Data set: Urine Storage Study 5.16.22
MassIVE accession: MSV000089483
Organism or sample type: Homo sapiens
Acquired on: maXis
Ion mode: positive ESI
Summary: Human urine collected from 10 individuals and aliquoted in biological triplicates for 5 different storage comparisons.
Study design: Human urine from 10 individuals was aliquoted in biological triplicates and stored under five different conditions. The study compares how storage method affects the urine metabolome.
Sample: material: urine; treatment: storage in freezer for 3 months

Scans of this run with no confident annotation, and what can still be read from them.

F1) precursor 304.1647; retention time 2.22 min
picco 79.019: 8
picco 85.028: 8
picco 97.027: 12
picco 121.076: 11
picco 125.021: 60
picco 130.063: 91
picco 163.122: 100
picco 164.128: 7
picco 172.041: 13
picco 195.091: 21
Tentative formulas, best first: C16H22N3O3+ 0.65. The first would be C16H21N3O3 as [M+H]+. If C16H22N3O3+: fragment formulas: 195.091 C13H11N2+, 163.122 C10H15N2+, 130.063 C9H8N+, 125.021 C6H5O3+, 121.076 C7H9N2+, 97.027 C5H5O2+, 85.028 C4H5O2+.

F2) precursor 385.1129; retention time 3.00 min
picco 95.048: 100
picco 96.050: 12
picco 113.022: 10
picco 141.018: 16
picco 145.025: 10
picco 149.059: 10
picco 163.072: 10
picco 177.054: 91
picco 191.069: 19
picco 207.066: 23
Likely formula C17H20O10 ([M+H]+, ion C17H21O10+). Estimated probability 0.90.
Annotated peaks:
  191.069 = C11H11O3+
  177.054 = C10H9O3+
  163.072 = C10H11O2+
  149.059 = C9H9O2+
  141.018 = C6H5O4+
  113.022 = C5H5O3+
  95.048 = C6H7O+

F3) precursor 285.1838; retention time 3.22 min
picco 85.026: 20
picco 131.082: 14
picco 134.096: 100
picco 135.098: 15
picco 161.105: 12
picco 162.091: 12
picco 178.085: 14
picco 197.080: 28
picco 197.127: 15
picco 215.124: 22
The ion is C19H25O2+. A better scan would help confirm this. Some main peaks are unassigned, so the spectrum may be mixed.

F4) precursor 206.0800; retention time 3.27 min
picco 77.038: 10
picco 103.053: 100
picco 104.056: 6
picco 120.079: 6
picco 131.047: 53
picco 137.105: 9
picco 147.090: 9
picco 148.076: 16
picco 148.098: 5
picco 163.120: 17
Best ion formula, uncertain: C11H12NO3+. The call may need more than this one scan. Estimated probability 0.53.
Annotated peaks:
  131.047 = C9H7O+ loss of C2H5NO2
  120.079 = C8H10N+ loss of C3H2O3
  103.053 = C8H7+
  77.038 = C6H5+

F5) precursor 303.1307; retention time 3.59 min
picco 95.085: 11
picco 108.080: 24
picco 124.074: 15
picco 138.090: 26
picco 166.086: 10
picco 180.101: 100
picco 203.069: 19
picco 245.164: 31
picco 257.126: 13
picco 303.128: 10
Likely formula C14H20N2O4 ([M+Na]+, ion C14H20N2NaO4+). Another ion of the same compound would help confirm this. Estimated probability 0.71.
Annotated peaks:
  303.128 = C14H20N2NaO4+ precursor
  203.069 = C12H11O3+
  180.101 = C10H14NO2+
  166.086 = C9H12NO2+
  138.090 = C8H12NO+
  124.074 = C7H10NO+
  108.080 = C7H10N+
  95.085 = C7H11+

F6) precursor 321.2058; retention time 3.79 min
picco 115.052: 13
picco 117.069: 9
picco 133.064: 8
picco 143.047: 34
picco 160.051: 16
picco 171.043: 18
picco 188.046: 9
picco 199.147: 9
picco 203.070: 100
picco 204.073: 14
Fragments with one fitting formula: 117.069 C9H9+.

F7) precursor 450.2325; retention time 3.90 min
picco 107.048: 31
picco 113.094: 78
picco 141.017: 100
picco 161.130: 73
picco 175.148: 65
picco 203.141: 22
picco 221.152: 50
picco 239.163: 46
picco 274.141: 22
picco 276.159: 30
Likely formula C20H32O10 ([M+NH4]+, ion C20H36NO10+). Estimated probability 0.90.
Annotated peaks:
  239.163 = C14H23O3+
  221.152 = C14H21O2+
  203.141 = C14H19O+
  175.148 = C13H19+
  161.130 = C12H17+
  141.017 = C6H5O4+
  113.094 = C7H13O+
  107.048 = C7H7O+

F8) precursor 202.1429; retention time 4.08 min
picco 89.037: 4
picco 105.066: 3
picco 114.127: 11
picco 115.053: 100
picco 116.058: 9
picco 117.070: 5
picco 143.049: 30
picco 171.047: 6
Likely formula C10H19NO3 ([M+H]+, ion C10H20NO3+). Some main peaks are unassigned, so the spectrum may be mixed.

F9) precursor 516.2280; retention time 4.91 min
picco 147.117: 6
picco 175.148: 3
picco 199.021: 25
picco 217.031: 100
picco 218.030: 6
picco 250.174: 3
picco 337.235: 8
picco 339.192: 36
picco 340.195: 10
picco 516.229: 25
Likely formula C26H36O9 ([M+Na]+, ion C26H36NaO9+). The selected precursor is its M+1 isotope peak. Estimated probability 0.70.

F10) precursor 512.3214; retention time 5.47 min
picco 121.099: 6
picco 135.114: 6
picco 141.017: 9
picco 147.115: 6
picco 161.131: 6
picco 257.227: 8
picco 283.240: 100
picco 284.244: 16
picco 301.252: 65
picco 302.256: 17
Likely formula C27H42O8 ([M+NH4]+, ion C27H46NO8+). A better scan would help confirm this. Estimated probability 0.90.
Annotated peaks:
  283.240 = C21H31+
  161.131 = C12H17+
  147.115 = C11H15+
  141.017 = C6H5O4+
  135.114 = C10H15+
  121.099 = C9H13+
Ranked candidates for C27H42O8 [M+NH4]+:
  CC(=O)C1CCC2C3CCC4CC(OC5OC(C(=O)O)C(O)C(O)C5O)CCC4(C)C3CCC12C (in silico), p=17%
  not listed, p=83%

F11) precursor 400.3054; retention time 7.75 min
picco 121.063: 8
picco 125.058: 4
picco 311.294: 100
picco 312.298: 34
Best ion formula, uncertain: C22H42NO5+.

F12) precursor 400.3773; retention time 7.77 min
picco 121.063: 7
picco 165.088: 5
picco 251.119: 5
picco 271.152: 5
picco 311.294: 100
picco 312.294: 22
Best ion formula, uncertain: C24H50NO3+. Estimated probability 0.76.
Annotated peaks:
  311.294 = C20H39O2+ loss of C4H11NO
  121.063 = C8H9O+
